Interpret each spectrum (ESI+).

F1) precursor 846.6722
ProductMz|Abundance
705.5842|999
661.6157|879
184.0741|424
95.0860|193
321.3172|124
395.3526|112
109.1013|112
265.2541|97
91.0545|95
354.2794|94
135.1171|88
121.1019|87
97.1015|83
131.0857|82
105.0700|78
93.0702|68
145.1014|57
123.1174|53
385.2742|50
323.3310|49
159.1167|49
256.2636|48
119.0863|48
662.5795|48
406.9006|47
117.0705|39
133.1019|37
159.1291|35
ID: Fragments with one fitting formula: 145.1014 C11H13+, 135.1171 C10H15+, 131.0857 C10H11+, 123.1174 C9H15+, 121.1019 C9H13+, 109.1013 C8H13+, 105.0700 C8H9+, 97.1015 C7H13+, 95.0860 C7H11+, 93.0702 C7H9+, 91.0545 C7H7+. It comes off at 1338 s.

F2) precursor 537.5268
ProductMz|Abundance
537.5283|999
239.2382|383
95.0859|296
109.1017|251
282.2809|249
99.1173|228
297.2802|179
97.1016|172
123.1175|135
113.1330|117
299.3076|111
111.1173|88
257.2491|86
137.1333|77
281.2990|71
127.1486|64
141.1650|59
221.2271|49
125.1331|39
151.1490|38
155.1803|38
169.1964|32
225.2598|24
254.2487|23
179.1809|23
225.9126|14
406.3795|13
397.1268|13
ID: Tentative formulas, best first: C35H69O3+, score 0.64. If right, neutral C35H68O3, [M+H]+. If C35H69O3+: fragment formulas: 297.2802 C19H37O2+, 257.2491 C16H33O2+, 239.2382 C16H31O+, 221.2271 C16H29+, 179.1809 C13H23+, 169.1964 C12H25+, 155.1803 C11H23+, 151.1490 C11H19+, 141.1650 C10H21+, 137.1333 C10H17+, 127.1486 C9H19+, 125.1331 C9H17+, 123.1175 C9H15+, 113.1330 C8H17+, 111.1173 C8H15+, 109.1017 C8H13+, 99.1173 C7H15+, 97.1016 C7H13+, 95.0859 C7H11+. It comes off at 1360 s.

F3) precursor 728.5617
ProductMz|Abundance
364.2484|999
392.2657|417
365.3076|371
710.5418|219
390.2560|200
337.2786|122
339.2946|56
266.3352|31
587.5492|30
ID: Tentative composition C41H79NO7P+. A better scan would help confirm this. It comes off at 1343 s.

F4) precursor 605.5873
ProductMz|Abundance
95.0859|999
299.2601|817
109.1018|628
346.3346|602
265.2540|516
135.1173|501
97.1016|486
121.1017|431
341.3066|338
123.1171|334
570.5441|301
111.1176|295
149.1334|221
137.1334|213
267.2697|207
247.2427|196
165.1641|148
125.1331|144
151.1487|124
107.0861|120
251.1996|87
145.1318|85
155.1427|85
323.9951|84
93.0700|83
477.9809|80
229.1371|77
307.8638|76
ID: Reads as inorganic or metal-containing ion. A better scan would help confirm this. (p = 0.78). It comes off at 1368 s.

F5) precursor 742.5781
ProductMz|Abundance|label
364.3018|999|C26H38N+
379.3587|432|C25H47O2+
724.6663|207|
378.3239|205|
683.5753|87|C41H80O5P+ loss of CHNO2
365.3282|85|
404.3291|68|
390.3130|59|
698.6505|56|
350.3026|39|
266.2928|35|
699.5887|27|
392.3309|26|
376.2862|25|
406.3072|25|
393.3973|24|
601.7087|18|
353.3554|17|
339.3548|15|
723.8292|14|
418.4006|14|
682.5617|10|
ID: Tentative composition C42H81NO7P+. A better scan would help confirm this. (p = 0.84). It comes off at 1367 s.

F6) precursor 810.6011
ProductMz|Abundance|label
146.9824|999|C2H5NaO4P+
627.5350|565|C39H72NaO4+
605.5531|445|C39H73O4+
751.5280|189|C41H77NaO8P+ loss of C3H9N
810.6029|69|C44H86NNaO8P+ (precursor)
441.2395|26|
184.0740|21|
495.2869|21|
293.2855|19|
467.2555|19|
95.0860|18|
239.2379|16|
109.1016|15|
147.0028|13|
97.1015|12|
ID: Composition C44H86NNaO8P+; not identified further. A better scan would help confirm this. (p = 0.92). It comes off at 1328 s.

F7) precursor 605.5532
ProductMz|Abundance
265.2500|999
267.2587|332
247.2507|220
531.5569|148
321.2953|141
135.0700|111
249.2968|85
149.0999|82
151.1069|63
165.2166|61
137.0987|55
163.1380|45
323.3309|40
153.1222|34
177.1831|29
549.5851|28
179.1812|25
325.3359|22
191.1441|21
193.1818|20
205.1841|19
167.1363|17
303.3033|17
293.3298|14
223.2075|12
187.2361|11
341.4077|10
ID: Tentative composition C39H73O4+. It comes off at 1348 s.

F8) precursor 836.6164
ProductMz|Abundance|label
146.9825|999|C2H5NaO4P+
653.5509|786|
631.5690|449|C41H75O4+
777.5438|242|C43H79NaO8P+ loss of C3H9N
836.6175|102|C46H88NNaO8P+ (precursor)
184.0742|63|
467.2552|58|C23H41NaO6P+
265.2539|24|
293.2855|24|
495.2870|20|
95.0859|15|
135.1176|14|
109.1018|12|
97.1015|12|
532.3787|12|
504.3459|11|
147.0036|10|
ID: C46H88NNaO8P+; most likely C46H88NO8P as [M+Na]+. No structure assigned. Class: Glycerophospholipids. A better scan would help confirm this. (p = 0.82). It comes off at 1339 s.

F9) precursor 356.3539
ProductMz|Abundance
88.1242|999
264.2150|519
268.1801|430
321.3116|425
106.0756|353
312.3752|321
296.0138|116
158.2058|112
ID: Composition C22H46NO2+; not identified further. Some main peaks are unassigned, so the spectrum may be mixed. It comes off at 1375 s.

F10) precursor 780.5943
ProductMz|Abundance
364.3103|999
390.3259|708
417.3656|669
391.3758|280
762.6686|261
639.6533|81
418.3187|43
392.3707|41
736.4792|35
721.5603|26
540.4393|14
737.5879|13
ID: Tentative composition C45H83NO7P+. It comes off at 1361 s.

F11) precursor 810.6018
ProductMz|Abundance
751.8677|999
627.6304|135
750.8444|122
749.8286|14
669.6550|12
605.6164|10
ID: Tentative composition C44H86NNaO8P+. A better scan would help confirm this. Some main peaks are unassigned, so the spectrum may be mixed. It comes off at 1346 s.

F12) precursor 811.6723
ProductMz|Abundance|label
751.6516|999|C45H88N2O4P+ loss of C2H4O2
752.6323|490|
184.0743|446|C5H15NO4P+
627.6614|176|
793.7424|91|
628.6177|91|
750.7815|69|
605.6519|15|
ID: Likely the lipid SM 42:3;O2 (C47H91N2O6P, [M+H]+). (p = 0.82). It comes off at 1346 s.

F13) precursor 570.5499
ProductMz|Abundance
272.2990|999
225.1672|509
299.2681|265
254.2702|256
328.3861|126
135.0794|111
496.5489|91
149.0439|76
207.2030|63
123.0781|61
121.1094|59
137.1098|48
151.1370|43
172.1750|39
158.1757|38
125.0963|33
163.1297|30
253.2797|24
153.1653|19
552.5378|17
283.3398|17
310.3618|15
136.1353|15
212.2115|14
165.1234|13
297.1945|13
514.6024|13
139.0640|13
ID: Tentative composition C35H72NO4+. A better scan would help confirm this. Some main peaks are unassigned, so the spectrum may be mixed. It comes off at 1369 s.

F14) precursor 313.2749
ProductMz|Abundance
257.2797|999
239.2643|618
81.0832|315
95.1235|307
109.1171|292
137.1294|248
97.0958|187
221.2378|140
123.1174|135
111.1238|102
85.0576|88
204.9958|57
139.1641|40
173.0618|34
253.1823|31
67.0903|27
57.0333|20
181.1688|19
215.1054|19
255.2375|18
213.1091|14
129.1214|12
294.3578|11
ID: Composition C19H37O3+; not identified further. A better scan would help confirm this. Some main peaks are unassigned, so the spectrum may be mixed. It comes off at 1363 s.

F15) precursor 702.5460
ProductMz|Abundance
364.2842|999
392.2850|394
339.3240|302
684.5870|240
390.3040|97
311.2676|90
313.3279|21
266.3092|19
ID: Composition C39H77NO7P+; not identified further. A better scan would help confirm this. It comes off at 1327 s.

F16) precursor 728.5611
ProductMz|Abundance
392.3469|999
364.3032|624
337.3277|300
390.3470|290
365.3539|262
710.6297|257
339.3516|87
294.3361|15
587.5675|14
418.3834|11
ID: Tentative composition C41H79NO7P+. A better scan would help confirm this. It comes off at 1335 s.

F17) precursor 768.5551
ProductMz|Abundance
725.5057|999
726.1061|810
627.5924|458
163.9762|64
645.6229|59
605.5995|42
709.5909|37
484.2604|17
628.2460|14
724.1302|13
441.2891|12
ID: Tentative composition C41H80NNaO8P+. It comes off at 1347 s.

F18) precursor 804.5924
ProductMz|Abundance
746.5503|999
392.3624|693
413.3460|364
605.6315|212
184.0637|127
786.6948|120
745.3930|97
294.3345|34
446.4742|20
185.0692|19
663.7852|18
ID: Tentative composition C47H83NO7P+. A better scan would help confirm this. It comes off at 1350 s.

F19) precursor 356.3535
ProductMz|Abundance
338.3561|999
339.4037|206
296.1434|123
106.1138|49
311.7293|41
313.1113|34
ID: Tentative composition C22H46NO2+. Some main peaks are unassigned, so the spectrum may be mixed. It comes off at 1356 s.

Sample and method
Sample origin: Homo sapiens
MS platform: LTQ Orbitrap Velos
Sample: strain: HEK293T; time: 48 h; treatment: viral protein NSP12 plasmid; material: cells
Project: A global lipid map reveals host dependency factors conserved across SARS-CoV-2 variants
